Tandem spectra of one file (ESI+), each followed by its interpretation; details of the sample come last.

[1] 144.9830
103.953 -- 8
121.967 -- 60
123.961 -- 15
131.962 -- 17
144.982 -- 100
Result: Best ion formula, uncertain: C5H2N2NaS+. A better scan would help confirm this. It comes off at 9.5 min.

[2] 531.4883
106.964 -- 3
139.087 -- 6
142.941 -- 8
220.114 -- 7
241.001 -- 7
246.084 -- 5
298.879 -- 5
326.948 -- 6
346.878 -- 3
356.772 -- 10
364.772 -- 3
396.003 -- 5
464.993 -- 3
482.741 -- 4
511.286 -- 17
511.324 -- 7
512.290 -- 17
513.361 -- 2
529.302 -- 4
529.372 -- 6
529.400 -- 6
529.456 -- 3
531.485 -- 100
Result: The ion is C32H64N2NaO2+. Another ion of the same compound would help confirm this. It comes off at 9.7 min.

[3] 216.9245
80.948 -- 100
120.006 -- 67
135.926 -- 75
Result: Reads as salt cluster ion (C2H2O4ClNa4+). A better scan would help confirm this. Estimated probability 0.95. It comes off at 9.7 min.

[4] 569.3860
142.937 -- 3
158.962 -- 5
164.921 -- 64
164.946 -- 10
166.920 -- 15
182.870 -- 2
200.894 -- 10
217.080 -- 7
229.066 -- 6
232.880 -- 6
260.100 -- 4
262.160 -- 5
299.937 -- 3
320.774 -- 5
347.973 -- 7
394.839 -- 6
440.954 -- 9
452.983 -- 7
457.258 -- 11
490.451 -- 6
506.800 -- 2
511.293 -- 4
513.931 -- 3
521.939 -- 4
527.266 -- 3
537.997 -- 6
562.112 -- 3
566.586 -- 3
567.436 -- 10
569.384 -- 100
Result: The ion is C33H54NaO6+. Another ion of the same compound would help confirm this. It comes off at 9.7 min.

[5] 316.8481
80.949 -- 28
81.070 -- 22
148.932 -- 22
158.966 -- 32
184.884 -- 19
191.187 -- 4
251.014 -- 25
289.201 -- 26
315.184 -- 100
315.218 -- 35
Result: Reads as inorganic or metal-containing ion. A better scan would help confirm this. Estimated probability 0.72. It comes off at 9.8 min.

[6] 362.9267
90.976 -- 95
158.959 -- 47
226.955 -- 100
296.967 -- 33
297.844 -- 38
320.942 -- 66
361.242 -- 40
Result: Reads as inorganic or metal-containing ion. Estimated probability 0.80. It comes off at 9.8 min.

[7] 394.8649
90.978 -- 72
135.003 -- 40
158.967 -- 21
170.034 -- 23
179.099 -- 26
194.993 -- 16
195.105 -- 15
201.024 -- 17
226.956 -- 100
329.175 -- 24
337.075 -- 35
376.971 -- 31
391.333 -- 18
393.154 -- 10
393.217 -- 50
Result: Reads as inorganic or metal-containing ion. A better scan would help confirm this. Estimated probability 0.74. It comes off at 9.9 min.

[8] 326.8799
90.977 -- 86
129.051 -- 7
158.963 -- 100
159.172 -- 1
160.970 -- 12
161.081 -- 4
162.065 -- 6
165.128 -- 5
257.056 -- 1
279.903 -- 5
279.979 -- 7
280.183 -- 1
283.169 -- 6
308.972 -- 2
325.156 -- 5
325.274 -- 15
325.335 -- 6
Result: Reads as salt cluster ion (C2H4O4Cl2F3Na3K+). A better scan would help confirm this. Estimated probability 0.93. It comes off at 9.9 min.

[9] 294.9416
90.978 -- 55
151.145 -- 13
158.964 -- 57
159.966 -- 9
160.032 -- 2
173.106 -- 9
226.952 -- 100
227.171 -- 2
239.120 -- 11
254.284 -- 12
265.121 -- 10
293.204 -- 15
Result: Reads as inorganic or metal-containing ion. Estimated probability 0.80. It comes off at 9.9 min.

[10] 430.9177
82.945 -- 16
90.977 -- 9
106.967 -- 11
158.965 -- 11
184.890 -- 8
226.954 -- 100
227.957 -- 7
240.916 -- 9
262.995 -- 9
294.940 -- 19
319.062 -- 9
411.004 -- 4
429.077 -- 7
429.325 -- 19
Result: Reads as inorganic or metal-containing ion. A better scan would help confirm this. Estimated probability 0.55. It comes off at 9.9 min.

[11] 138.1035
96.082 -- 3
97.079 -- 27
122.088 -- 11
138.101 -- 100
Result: Best ion formula, uncertain: C7H12N3+. A better scan would help confirm this. It comes off at 10.0 min.

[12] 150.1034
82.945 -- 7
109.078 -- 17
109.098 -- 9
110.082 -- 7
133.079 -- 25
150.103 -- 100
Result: The ion is C8H12N3+. A better scan would help confirm this. It comes off at 10.0 min.

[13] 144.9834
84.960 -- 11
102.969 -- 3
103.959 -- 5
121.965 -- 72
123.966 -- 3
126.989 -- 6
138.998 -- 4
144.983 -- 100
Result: Reads as inorganic or metal-containing ion. Estimated probability 0.80. It comes off at 10.0 min.

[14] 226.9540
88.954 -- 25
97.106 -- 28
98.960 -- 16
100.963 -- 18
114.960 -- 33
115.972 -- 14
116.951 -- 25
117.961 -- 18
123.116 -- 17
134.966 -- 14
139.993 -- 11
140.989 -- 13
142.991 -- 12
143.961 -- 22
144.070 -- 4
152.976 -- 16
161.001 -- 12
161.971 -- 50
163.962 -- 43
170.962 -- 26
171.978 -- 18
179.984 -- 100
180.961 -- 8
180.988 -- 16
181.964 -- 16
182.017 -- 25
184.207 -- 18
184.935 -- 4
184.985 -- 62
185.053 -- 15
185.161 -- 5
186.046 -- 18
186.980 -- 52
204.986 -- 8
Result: Reads as inorganic or metal-containing ion. A better scan would help confirm this. Estimated probability 0.52. It comes off at 10.0 min.

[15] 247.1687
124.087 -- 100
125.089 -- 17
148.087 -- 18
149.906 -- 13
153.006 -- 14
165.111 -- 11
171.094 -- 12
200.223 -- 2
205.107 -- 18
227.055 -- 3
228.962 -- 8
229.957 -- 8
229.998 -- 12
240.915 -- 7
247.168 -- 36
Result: Best ion formula, uncertain: C12H19N6+. A better scan would help confirm this. Estimated probability 0.87. It comes off at 10.0 min.
Assigned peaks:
- 124.087 C6H10N3+ (loss of C6H9N3)
- 148.087 C8H10N3+ (loss of C4H9N3)
- 247.168 C12H19N6+ precursor

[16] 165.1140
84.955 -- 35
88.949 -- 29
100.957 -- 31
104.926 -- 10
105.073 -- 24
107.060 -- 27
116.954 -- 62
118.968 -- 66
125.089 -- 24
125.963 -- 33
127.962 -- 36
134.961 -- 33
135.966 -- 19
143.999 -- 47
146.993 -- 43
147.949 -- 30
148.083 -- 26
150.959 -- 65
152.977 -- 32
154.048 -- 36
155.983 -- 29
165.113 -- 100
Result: Best ion formula, uncertain: C8H13N4+. A better scan would help confirm this. Some main peaks are unassigned, so the spectrum may be mixed. It comes off at 10.0 min.

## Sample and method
Organism: Homo sapiens
Instrument: maXis
Material: facial skin swab
Extract: ethanol-water 1:1
Method: C18 reverse phase, ESI positive, maXis
Clinical group: healthy
Study: Shiseido skin samples
